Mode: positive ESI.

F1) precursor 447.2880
High, 30-100%: 155.0111 [C3H8O5P+] / 183.0425 [C5H12O5P+] | Mid, 5-30%: 98.9849 [H4O4P+] / 444.3409 / 445.3453 / 156.0163 | Low, 0-5%: 184.0484
Annotation: A weak lead: LPA 20:1, C23H45O7P, [M+H-H2O]+. Another ion of the same compound would help confirm this. (p = 0.55). tR 7.7 min.

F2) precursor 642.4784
High, 30-100%: 255.2326 [C16H31O2+] | Mid, 5-30%: 256.2364 / 133.0862 [C6H13O3+] | Low, 0-5%: 89.0587 / 184.0722 / 177.1108 / 625.4556
Annotation: Likely CCCCCCCCCCCCCC(=O)OCCOCCOCCOCCOCCOCCOCCOCCOCCO or a close isomer (C32H64O11, [M+NH4]+). Class: Fatty Acyls. (p = 0.73). tR 7.8 min.
Ranked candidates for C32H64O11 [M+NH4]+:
CCCCCCCCCCCCCC(=O)OCCOCCOCCOCCOCCOCCOCCOCCOCCO (0.73)
not listed (0.27)

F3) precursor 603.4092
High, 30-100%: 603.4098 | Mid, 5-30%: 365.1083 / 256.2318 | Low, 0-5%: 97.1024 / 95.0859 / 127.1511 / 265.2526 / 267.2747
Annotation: The ion is C30H60NaO10+. Another ion of the same compound would help confirm this. tR 7.8 min.

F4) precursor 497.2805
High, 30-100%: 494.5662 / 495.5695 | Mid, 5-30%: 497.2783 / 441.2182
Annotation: The ion is C28H43NaO4P+. Another ion of the same compound would help confirm this. Some main peaks are unassigned, so the spectrum may be mixed. tR 8.1 min.

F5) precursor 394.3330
High, 30-100%: 86.0971 [C5H12N+] / 132.1022 [C6H14NO2+] | Mid, 5-30%: 95.0857 [C7H11+] / 81.0705 [C6H9+] / 337.2035 / 133.1033 / 123.1190 / 79.0546 [C6H7+] / 263.2413 / 87.0997
Annotation: A weak lead: FA 18:2 amide of leucine, C24H43NO3, [M+H]+. (p = 0.64). tR 8.2 min.

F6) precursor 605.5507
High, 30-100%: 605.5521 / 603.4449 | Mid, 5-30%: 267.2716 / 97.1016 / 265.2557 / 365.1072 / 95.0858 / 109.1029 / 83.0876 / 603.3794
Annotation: Best ion formula, uncertain: C39H73O4+. tR 8.5 min.

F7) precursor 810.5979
High, 30-100%: 810.5980 [C44H86NNaO8P+ (precursor)] / 146.9825 [C2H5NaO4P+] / 751.5249 [C41H77NaO8P+ (loss of C3H9N)] / 184.0742 / 627.5342 / 605.5515 | Mid, 5-30%: 752.5271 / 628.5350 / 606.5528 / 86.0968 [C5H12N+]
Annotation: The ion is C44H86NNaO8P+. A better scan would help confirm this. (p = 0.92). tR 8.5 min.

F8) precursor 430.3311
High, 30-100%: 120.0814 [C8H10N+] / 166.0867 [C9H12NO2+] | Mid, 5-30%: 121.0852 | Low, 0-5%: 131.0499 [C9H7O+] / 167.0917 / 149.0580 / 427.3456 / 103.0531 / 109.1016
Annotation: A weak lead: FA 18:1 amide of phenylalanine, C27H43NO3, [M+H]+. (p = 0.53). tR 8.6 min.

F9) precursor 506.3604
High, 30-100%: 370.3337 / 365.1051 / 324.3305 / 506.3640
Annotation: Best ion formula, uncertain: C26H53NO6P+. tR 9.2 min.

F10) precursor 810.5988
High, 30-100%: 810.5986 [C44H86NNaO8P+ (precursor)] / 146.9821 [C2H5NaO4P+] / 751.5239 [C41H77NaO8P+ (loss of C3H9N)] / 627.5333 / 184.0735 / 752.5280 [C40H76NNaO8P+ (loss of C4H10)] | Mid, 5-30%: 605.5544 / 628.5326 [C38H71NNaO4+] / 86.0971 [C5H12N+] / 606.5540
Annotation: The ion is C44H86NNaO8P+. A better scan would help confirm this. (p = 0.93). tR 9.6 min.

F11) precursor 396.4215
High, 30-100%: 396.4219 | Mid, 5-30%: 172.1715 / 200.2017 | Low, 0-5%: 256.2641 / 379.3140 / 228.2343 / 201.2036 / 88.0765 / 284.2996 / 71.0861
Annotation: Best ion formula, uncertain: C26H54NO+. A better scan would help confirm this. tR 10.4 min.

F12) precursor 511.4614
High, 30-100%: 144.0814 [C10H10N+] | Mid, 5-30%: 508.5810 / 509.5861 / 145.0852 / 161.1085 [C10H13N2+] / 494.4347 | Low, 0-5%: 511.4644 [C34H59N2O+ (precursor)]
Annotation: Likely tryptamine-C24:0, CCCCCCCCCCCCCCCCCCCCCCCC(=O)NCCc1c[nH]c2ccccc12 or a close isomer (C34H58N2O, [M+H]+). Class: Indoles and derivatives. (p = 0.81). tR 10.8 min.
Ranked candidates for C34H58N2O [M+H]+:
tryptamine-C24:0, CCCCCCCCCCCCCCCCCCCCCCCC(=O)NCCc1c[nH]c2ccccc12 (0.81)
not listed (0.19)

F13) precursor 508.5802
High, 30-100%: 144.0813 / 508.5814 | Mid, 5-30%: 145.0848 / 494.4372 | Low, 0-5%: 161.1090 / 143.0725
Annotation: By mass alone: 144.0813 C10H10N+. Candidate ion formulas, none certain: C35H74N+ (47% of fragment height). tR 10.8 min.

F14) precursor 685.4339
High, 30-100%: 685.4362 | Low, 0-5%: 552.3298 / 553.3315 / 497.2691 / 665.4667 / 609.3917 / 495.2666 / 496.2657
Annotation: Best ion formula, uncertain: C42H63NaO4P+. Another ion of the same compound would help confirm this. tR 11.4 min.

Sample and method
Source given for the study: food metagenome
Acquired on: maXis
Preparation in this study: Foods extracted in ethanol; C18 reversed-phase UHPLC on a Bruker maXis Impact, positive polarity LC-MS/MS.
Material: food
Extract: ethanol
Method: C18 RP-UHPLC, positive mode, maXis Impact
Dose: 1x dilution
Study: FOOD Project - Plate 1
Accession: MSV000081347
